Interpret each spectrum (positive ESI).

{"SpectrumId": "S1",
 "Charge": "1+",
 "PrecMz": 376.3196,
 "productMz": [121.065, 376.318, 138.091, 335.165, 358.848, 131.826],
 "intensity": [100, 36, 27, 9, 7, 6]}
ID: C24H42NO2+; most likely C24H41NO2 as [M+H]+. No structure assigned. Elutes at 7.9 min.
Structure candidates for C24H41NO2 [M+H]+, most likely first: N-[2-(4-hydroxyphenyl)ethyl]hexadecanamide, CCCCCCCCCCCCCCCC(=O)NCCc1ccc(O)cc1 (0.30); other (0.70)
Annotated peaks: 376.318 C24H42NO2+ precursor; 138.091 C8H12NO+; 121.065 C8H9O+

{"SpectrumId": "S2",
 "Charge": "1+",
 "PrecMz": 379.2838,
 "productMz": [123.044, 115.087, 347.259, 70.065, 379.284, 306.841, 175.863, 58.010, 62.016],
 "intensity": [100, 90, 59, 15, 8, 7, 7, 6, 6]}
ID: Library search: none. Formula: undetermined. Fragments with one fitting formula: 123.044 C7H7O2+, 115.087 C5H11N2O+, 70.065 C4H8N+. Elutes at 7.5 min.

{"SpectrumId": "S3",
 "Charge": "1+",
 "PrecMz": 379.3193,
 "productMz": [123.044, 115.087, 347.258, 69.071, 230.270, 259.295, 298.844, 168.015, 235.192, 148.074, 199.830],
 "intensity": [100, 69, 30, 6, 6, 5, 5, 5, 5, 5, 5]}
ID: C24H43O3+; most likely C24H42O3 as [M+H]+. No structure assigned. Class: Fatty Acyls. A better scan would help confirm this. Elutes at 7.5 min.
Structure candidates for C24H42O3 [M+H]+, most likely first: CCCCCCCCCCCCCCCCC(O)Cc1cc(O)cc(O)c1 (in silico) (0.10); other (0.90)
Annotated peaks: 123.044 C7H7O2+; 69.071 C5H9+

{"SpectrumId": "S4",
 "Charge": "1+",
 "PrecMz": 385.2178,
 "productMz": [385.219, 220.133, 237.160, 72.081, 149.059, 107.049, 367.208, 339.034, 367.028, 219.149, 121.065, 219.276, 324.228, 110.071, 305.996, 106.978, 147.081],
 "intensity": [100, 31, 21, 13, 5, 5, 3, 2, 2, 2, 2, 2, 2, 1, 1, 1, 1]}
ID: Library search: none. Candidate ion formulas, none certain: C15H33N2O9+ 0.39. Fragments with one fitting formula: 121.065 C8H9O+, 107.049 C7H7O+, 72.081 C4H10N+. Elutes at 3.4 min.

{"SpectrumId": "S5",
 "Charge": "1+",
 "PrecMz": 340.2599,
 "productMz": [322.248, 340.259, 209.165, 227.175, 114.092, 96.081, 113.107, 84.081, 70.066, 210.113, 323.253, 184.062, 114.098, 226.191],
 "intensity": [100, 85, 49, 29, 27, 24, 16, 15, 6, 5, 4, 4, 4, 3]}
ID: Likely O=C1CCCCCNC(=O)CCCCCNC(=O)CCCCCN1 (C18H33N3O3, [M+H]+). Elutes at 2.4 min.
Structure candidates for C18H33N3O3 [M+H]+, most likely first: O=C1CCCCCNC(=O)CCCCCNC(=O)CCCCCN1 (0.74); other (0.26)
Annotated peaks: 340.259 C18H34N3O3+ precursor; 322.248 C18H32N3O2+ loss of H2O; 227.175 C12H23N2O2+ loss of C6H11NO; 210.113 C11H16NO3+ loss of C7H18N2; 209.165 C12H21N2O+ loss of C6H13NO2; 114.092 C6H12NO+; 113.107 C6H13N2+; 96.081 C6H10N+; 84.081 C5H10N+; 70.066 C4H8N+

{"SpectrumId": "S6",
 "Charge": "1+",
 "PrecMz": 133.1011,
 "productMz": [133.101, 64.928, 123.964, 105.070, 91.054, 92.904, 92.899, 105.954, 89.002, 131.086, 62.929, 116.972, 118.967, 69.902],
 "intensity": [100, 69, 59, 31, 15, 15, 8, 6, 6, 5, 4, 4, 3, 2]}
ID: Composition C10H13+; not identified further. Elutes at 8.3 min.

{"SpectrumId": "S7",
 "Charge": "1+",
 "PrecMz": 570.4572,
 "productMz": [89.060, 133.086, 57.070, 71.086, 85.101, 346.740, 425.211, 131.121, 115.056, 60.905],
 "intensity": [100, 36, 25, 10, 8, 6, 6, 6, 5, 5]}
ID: Tentatively CCCCCCCCCCCCCOCCOCCOCCOCCOCCOCCOCCOCCO or a related isomer (C29H60O9, [M+NH4]+). Elutes at 7.4 min.
Structure candidates for C29H60O9 [M+NH4]+, most likely first: CCCCCCCCCCCCCOCCOCCOCCOCCOCCOCCOCCOCCO (0.53); CC(C)CCCCCCCCCCOCCOCCOCCOCCOCCOCCOCCOCCO (0.05); CCCCCCCCCCCC(C)OCCOCCOCCOCCOCCOCCOCCOCCO (0.04); other (0.38)
Annotated peaks: 133.086 C6H13O3+; 89.060 C4H9O2+; 85.101 C6H13+; 71.086 C5H11+; 57.070 C4H9+

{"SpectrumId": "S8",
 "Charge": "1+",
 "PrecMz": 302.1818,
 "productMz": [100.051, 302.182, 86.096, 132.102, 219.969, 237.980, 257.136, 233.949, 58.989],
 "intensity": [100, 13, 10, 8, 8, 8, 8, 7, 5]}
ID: Tentative composition C12H24N5O4+. Elutes at 1.9 min.
Annotated peaks: 302.182 C12H24N5O4+ precursor; 132.102 C6H14NO2+ loss of C6H10N4O2; 100.051 C3H6N3O+; 86.096 C5H12N+

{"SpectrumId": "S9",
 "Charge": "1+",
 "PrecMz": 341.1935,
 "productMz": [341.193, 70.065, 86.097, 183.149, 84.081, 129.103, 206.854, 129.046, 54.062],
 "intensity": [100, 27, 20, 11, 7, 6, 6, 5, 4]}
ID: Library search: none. Formula: undetermined. Fragments with one fitting formula: 129.103 C6H13N2O+, 86.097 C5H12N+, 84.081 C5H10N+, 70.065 C4H8N+. Elutes at 2.8 min.

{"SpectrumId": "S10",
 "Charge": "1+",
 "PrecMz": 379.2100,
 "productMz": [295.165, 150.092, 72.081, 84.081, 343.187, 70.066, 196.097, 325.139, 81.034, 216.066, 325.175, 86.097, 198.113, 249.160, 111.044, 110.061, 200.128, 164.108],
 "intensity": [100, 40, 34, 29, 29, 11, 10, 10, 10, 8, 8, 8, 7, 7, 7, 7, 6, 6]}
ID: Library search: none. Formula: undetermined. Fragments with one fitting formula: 164.108 C10H14NO+, 150.092 C9H12NO+, 111.044 C6H7O2+, 110.061 C6H8NO+, 86.097 C5H12N+, 84.081 C5H10N+, 81.034 C5H5O+, 72.081 C4H10N+, 70.066 C4H8N+. Elutes at 0.5 min.

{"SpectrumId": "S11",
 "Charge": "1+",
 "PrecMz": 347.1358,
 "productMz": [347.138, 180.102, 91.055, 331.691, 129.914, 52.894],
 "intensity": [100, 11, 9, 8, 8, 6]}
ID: Likely Bindarit, CC(C)(OCc1nn(Cc2ccccc2)c2ccccc12)C(=O)O (C19H20N2O3, [M+Na]+). Elutes at 3.9 min.

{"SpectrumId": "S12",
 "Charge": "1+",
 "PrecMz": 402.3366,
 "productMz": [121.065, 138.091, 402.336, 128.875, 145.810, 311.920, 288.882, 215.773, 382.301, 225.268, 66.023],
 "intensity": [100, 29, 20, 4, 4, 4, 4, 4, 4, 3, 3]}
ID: Tentatively the lipid FA 18:1 amide of tyramine (C26H43NO2, [M+H]+). Elutes at 8.1 min.
Annotated peaks: 402.336 C26H44NO2+ precursor; 138.091 C8H12NO+; 121.065 C8H9O+

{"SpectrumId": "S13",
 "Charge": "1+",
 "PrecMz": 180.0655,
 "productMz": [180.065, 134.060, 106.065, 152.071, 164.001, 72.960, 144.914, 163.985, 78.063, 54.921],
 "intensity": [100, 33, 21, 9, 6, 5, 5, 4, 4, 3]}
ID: C9H10NO3+; most likely C9H9NO3 as [M+H]+. No structure assigned. Elutes at 1.8 min.
Annotated peaks: 180.065 C9H10NO3+ precursor; 152.071 C8H10NO2+ loss of CO; 134.060 C8H8NO+ loss of CH2O2; 106.065 C7H8N+ loss of C2H2O3

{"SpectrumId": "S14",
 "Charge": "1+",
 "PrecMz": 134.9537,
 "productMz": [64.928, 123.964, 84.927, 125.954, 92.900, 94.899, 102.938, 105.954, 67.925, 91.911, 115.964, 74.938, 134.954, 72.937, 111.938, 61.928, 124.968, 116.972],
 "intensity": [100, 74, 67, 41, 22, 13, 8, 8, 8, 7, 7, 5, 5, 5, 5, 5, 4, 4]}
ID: Reads as inorganic or metal-containing ion. Elutes at 12.0 min.

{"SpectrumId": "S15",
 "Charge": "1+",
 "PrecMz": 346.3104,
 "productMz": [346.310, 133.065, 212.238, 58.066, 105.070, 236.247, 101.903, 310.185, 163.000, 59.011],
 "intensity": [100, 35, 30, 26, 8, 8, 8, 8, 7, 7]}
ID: C23H40NO+; most likely C23H40NO as [M]+. No structure assigned. Elutes at 5.9 min.
Structure candidates for C23H40NO [M]+, most likely first: CCCCCCCCCCCC[N+](C)(C)Cc1ccc(C(C)=O)cc1 (in silico) (0.20); dodecyl-dimethyl-[(2R)-1-oxo-1-phenylpropan-2-yl]azanium, CCCCCCCCCCCC[N+](C)(C)C(C)C(=O)c1ccccc1 (0.03); other (0.77)
Annotated peaks: 346.310 C23H40NO+ precursor; 212.238 C14H30N+ loss of C9H10O; 133.065 C9H9O+; 105.070 C8H9+; 58.066 C3H8N+

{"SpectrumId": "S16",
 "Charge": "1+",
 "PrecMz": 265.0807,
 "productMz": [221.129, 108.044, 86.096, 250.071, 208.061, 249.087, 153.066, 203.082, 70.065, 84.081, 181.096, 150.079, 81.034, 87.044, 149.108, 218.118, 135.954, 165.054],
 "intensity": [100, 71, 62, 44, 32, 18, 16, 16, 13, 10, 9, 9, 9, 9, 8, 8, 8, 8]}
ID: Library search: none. Formula: undetermined. Fragments with one fitting formula: 153.066 C7H9N2O2+, 108.044 C6H6NO+, 87.044 C4H7O2+, 86.096 C5H12N+, 84.081 C5H10N+, 81.034 C5H5O+, 70.065 C4H8N+. Elutes at 0.6 min.

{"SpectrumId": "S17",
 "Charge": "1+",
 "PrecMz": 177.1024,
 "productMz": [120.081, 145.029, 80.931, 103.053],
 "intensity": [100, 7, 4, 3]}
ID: C10H13N2O+; most likely C10H12N2O as [M+H]+. No structure assigned. Elutes at 0.9 min.
Annotated peaks: 120.081 C8H10N+ loss of C2H3NO

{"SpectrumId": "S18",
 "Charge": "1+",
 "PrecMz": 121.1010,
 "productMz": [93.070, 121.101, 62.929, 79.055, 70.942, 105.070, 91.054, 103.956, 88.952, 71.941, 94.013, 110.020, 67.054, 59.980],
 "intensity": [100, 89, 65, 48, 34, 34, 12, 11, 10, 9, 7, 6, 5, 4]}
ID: Composition C9H13+; not identified further. A better scan would help confirm this. Elutes at 7.1 min.
Annotated peaks: 121.101 C9H13+ precursor; 105.070 C8H9+ loss of CH4; 93.070 C7H9+ loss of C2H4; 91.054 C7H7+ loss of C2H6; 79.055 C6H7+ loss of C3H6; 67.054 C5H7+ loss of C4H6

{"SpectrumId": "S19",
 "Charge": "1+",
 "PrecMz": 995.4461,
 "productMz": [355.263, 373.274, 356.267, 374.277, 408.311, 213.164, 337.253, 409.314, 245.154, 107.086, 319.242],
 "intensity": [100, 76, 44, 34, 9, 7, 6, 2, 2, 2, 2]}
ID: Tentative composition C48H76NaO16S2+. This ion alone may not settle the call. Elutes at 4.2 min.
Annotated peaks: 373.274 C24H37O3+; 213.164 C16H21+

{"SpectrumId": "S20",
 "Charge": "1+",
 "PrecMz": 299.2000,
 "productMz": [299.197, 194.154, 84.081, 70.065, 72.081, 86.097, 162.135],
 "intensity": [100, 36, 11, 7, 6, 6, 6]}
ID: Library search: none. Formula: undetermined. Fragments with one fitting formula: 86.097 C5H12N+, 84.081 C5H10N+, 72.081 C4H10N+, 70.065 C4H8N+. Elutes at 2.3 min.

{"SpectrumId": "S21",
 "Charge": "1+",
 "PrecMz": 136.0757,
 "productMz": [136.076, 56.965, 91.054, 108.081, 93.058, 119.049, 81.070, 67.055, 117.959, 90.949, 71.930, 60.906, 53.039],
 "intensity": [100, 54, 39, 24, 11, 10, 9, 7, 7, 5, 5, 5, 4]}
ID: Composition C8H10NO+; not identified further. May be an in-source fragment. Elutes at 0.9 min.
Annotated peaks: 136.076 C8H10NO+ precursor; 119.049 C8H7O+ loss of NH3; 108.081 C7H10N+ loss of CO; 91.054 C7H7+ loss of CH3NO; 81.070 C6H9+ loss of C2HNO; 67.055 C5H7+ loss of C3H3NO; 53.039 C4H5+ loss of C4H5NO

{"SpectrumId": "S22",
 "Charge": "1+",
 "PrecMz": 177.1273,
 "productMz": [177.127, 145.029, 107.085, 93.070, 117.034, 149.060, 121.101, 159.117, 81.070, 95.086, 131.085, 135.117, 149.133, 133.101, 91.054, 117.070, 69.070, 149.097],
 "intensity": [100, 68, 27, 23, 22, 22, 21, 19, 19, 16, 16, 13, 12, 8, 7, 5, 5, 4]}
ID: Composition C12H17O+; not identified further. Elutes at 4.4 min.
Annotated peaks: 177.127 C12H17O+ precursor; 159.117 C12H15+ loss of H2O; 149.133 C11H17+ loss of CO; 149.097 C10H13O+ loss of C2H4; 135.117 C10H15+ loss of C2H2O; 133.101 C10H13+ loss of C2H4O; 131.085 C10H11+ loss of C2H6O; 121.101 C9H13+ loss of C3H4O; 117.070 C9H9+ loss of C3H8O; 107.085 C8H11+ loss of C4H6O; 95.086 C7H11+ loss of C5H6O; 93.070 C7H9+ loss of C5H8O; 91.054 C7H7+ loss of C5H10O; 81.070 C6H9+ loss of C6H8O; 69.070 C5H9+ loss of C7H8O

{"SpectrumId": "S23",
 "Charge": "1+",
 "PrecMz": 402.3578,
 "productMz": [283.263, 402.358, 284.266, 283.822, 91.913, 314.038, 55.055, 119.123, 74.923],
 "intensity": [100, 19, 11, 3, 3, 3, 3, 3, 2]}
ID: Tentative composition C23H48NO4+. Elutes at 6.6 min.
Annotated peaks: 402.358 C23H48NO4+ precursor; 283.263 C18H35O2+ loss of C5H13NO2

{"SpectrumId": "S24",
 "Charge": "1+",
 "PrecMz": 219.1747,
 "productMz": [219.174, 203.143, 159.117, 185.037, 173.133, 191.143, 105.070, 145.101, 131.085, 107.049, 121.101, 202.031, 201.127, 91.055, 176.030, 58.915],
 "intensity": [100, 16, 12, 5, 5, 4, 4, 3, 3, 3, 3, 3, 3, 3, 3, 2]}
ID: Tentative composition C15H23O+. Elutes at 3.4 min.
Annotated peaks: 219.174 C15H23O+ precursor; 203.143 C14H19O+ loss of CH4; 191.143 C13H19O+ loss of C2H4; 173.133 C13H17+ loss of C2H6O; 159.117 C12H15+ loss of C3H8O; 145.101 C11H13+ loss of C4H10O; 131.085 C10H11+ loss of C5H12O; 121.101 C9H13+ loss of C6H10O; 107.049 C7H7O+ loss of C8H16; 105.070 C8H9+ loss of C7H14O; 91.055 C7H7+ loss of C8H16O

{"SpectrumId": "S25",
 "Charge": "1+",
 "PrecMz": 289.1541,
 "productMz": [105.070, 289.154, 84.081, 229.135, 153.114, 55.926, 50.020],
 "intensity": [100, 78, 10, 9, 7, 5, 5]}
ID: Tentative composition C16H21N2O3+. A better scan would help confirm this. Elutes at 0.8 min.
Annotated peaks: 289.154 C16H21N2O3+ precursor; 105.070 C8H9+ loss of C8H12N2O3; 84.081 C5H10N+

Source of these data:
Sample origin: Mus musculus
Instrument: Q Exactive
Strain: C57BL/6N
Setting: chronic disruption of rhythms
Social defeat: SD
Treatment: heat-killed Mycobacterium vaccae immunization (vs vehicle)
Time: day 48
Latitude and longitude as deposited: 40.10 N, 107.25 W
Material: feces
Method: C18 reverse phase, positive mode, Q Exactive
Title: ONR Primary - Stool
Keywords: GNPS, stool, sleep, metabolomics
